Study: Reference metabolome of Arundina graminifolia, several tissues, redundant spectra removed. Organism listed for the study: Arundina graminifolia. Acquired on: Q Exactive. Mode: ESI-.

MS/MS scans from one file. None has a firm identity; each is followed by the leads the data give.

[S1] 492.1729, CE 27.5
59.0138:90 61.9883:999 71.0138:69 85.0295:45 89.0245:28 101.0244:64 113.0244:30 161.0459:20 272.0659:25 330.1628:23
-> Small ions: 101.0244 C4H5O3-, 71.0138 C3H3O2-, 59.0138 C2H3O2-. No formula scored well. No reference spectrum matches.

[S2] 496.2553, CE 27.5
61.9883:999 145.0294:73[C9H5O2-] 433.2597:57
-> Best ion formula, uncertain: C25H38NO9-.

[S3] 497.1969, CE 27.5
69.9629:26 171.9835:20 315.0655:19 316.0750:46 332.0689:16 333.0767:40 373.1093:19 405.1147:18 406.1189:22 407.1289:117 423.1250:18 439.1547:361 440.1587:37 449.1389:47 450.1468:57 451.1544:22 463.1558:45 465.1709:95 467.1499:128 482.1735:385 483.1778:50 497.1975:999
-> Neutral losses: CH4O to 465.1709. Ranked ion formulas (unconfirmed): C23H33N2O8S- (score 0.26, explains 82%). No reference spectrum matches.

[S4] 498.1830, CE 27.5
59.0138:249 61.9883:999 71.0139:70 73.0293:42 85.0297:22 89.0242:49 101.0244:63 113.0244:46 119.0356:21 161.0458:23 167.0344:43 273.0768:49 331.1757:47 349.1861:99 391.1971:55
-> Small ions: 101.0244 C4H5O3-, 71.0139 C3H3O2-, 59.0138 C2H3O2-. No formula scored well. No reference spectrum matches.

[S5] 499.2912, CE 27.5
59.0138:999[C2H3O2-] 71.0138:43[C3H3O2-] 85.0296:20 101.0245:36 113.0246:47[C5H5O3-] 225.2225:27 271.2277:70[C16H31O3-] 277.2171:910[C18H29O2-] 278.2200:54 291.2324:24
-> Best ion formula, uncertain: C26H43O9-.

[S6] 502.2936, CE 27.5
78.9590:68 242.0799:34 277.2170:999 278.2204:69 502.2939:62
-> C25H45NO7P-; most likely C25H46NO7P as [M-H]-. No structure assigned.

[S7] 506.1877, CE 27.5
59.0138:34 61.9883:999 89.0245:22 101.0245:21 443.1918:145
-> Ranked ion formulas (unconfirmed): C25H34NO6P2- (score 0.31, explains 100%). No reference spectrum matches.

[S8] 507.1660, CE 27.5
59.0137:22[C2H3O2-] 61.9883:20 71.0138:20[C3H3O2-] 119.0502:44[C8H7O-] 136.0168:29[C7H4O3-•] 137.0244:45[C7H5O3-] 151.0403:27[C8H7O3-] 161.0607:19[C10H9O2-] 163.0401:61[C9H7O3-] 187.0400:17[C11H7O3-] 242.0220:41 257.0459:27[C14H9O5-] 269.0457:18[C15H9O5-] 287.0564:27[C15H11O6-] 313.0734:21[C17H13O6-] 449.1239:54 463.1412:32[C26H23O8- (loss of C2H4O)] 475.1416:35[C27H23O8- (loss of CH4O)] 477.1170:64 491.1349:92[C27H23O9- (loss of CH4)] 492.1420:61 507.1657:999[C28H27O9- (precursor)]
-> Best ion formula, uncertain: C28H27O9-.
